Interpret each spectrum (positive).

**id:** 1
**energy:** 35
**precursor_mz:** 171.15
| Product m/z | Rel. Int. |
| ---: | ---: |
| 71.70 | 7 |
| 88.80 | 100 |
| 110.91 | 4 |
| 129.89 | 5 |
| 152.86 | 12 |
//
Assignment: Ion formula probably C9H19N2O+. The call may need more than this one scan. RT = 1830 s

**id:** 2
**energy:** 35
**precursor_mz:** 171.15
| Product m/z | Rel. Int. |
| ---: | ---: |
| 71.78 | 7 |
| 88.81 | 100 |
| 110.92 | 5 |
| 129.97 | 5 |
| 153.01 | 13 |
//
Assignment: Ion formula probably C9H19N2O+. The call may need more than this one scan. RT = 1845 s

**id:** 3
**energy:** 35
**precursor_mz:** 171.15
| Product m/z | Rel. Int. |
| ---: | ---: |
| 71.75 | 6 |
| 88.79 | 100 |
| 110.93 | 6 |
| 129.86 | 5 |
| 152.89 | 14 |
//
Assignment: Ion formula probably C9H19N2O+. The call may need more than this one scan. RT = 1847 s

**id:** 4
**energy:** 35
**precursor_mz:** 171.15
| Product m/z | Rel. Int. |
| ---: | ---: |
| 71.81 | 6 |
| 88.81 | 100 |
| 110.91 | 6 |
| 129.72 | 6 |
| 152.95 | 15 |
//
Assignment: Ion formula probably C9H19N2O+. The call may need more than this one scan. RT = 1849 s

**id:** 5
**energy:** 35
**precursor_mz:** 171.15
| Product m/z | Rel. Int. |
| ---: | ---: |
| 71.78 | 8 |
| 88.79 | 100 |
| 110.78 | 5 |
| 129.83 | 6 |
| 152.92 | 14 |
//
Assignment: Ion formula probably C9H19N2O+. The call may need more than this one scan. RT = 1843 s

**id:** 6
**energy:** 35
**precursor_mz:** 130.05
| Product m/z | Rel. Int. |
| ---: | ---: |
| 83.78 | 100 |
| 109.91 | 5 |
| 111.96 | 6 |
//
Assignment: Ion formula probably C5H8NO3+. The call may need more than this one scan. RT = 1830 s

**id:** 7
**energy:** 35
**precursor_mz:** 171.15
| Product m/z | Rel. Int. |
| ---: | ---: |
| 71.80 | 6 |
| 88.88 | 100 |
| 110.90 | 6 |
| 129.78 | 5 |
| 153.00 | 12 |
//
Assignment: Ion formula probably C9H19N2O+. The call may need more than this one scan. RT = 1851 s

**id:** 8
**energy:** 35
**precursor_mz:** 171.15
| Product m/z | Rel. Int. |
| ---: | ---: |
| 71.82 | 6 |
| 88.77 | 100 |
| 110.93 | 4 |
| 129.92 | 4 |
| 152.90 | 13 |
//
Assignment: Ion formula probably C9H19N2O+. The call may need more than this one scan. RT = 1832 s

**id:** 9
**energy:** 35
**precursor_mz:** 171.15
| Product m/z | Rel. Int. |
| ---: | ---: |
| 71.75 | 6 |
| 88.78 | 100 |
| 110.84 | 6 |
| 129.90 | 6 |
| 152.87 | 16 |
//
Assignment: Ion formula probably C9H19N2O+. The call may need more than this one scan. RT = 1855 s

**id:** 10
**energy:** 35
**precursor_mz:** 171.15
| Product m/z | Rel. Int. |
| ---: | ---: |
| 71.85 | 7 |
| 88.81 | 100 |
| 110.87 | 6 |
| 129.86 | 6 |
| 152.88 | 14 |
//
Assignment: Ion formula probably C9H19N2O+. The call may need more than this one scan. RT = 1839 s

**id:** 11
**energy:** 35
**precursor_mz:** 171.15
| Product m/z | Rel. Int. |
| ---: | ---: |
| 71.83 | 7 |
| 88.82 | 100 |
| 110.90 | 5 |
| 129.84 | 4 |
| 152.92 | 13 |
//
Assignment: Ion formula probably C9H19N2O+. The call may need more than this one scan. RT = 1841 s

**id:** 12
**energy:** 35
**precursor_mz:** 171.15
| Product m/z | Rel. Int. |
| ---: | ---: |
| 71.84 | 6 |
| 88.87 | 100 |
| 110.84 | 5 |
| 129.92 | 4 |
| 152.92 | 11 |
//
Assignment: Ion formula probably C9H19N2O+. The call may need more than this one scan. RT = 1834 s

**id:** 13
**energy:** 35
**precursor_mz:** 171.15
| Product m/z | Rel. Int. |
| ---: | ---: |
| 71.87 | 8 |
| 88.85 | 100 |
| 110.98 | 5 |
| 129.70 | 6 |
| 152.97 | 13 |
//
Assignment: Ion formula probably C9H19N2O+. The call may need more than this one scan. RT = 1838 s

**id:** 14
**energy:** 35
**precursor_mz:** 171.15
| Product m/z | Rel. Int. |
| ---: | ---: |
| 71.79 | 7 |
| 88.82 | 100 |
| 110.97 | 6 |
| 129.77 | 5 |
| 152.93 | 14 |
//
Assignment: Ion formula probably C9H19N2O+. The call may need more than this one scan. RT = 1856 s

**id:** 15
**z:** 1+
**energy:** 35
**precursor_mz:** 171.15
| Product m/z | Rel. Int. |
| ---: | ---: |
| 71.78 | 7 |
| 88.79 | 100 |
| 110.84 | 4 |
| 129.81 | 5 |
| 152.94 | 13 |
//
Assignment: Ion formula probably C9H19N2O+. The call may need more than this one scan. RT = 1836 s

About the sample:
Organism listed for the study: Solanum lycopersicum
Acquired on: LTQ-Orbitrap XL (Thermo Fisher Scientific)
This injection: dev stage: stage 2 fruit; isolate: KTP001; tissue: fruit; organism: Solanum lycopersicum
Title: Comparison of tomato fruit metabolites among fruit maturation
